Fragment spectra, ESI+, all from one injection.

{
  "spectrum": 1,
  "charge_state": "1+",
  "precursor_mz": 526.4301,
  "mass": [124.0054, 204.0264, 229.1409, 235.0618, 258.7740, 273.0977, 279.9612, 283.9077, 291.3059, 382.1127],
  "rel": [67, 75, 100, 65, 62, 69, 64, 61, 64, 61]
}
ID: Ion formula C27H60NO8+; adduct and structure open. A better scan would help confirm this. Elutes at 10.4 min.

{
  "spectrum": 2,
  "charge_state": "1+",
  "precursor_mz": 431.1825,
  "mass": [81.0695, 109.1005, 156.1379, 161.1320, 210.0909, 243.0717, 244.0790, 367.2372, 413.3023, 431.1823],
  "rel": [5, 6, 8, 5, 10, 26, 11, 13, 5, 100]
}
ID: Small ions: 161.1320 C12H17+, 156.1379 C9H18NO+, 109.1005 C8H13+, 81.0695 C6H9+. Elutes at 10.7 min.

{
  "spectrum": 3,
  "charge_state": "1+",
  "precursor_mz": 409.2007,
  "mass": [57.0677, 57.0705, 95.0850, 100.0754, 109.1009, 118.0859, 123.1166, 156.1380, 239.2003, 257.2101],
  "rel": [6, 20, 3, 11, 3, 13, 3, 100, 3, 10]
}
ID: Small ions: 156.1380 C9H18NO+, 118.0859 C5H12NO2+, 100.0754 C5H10NO+. Elutes at 10.7 min.

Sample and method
Source given for the study: environmental samples
Acquired on: LTQ Orbitrap Elite
Material: sea spray aerosol on filter
Title: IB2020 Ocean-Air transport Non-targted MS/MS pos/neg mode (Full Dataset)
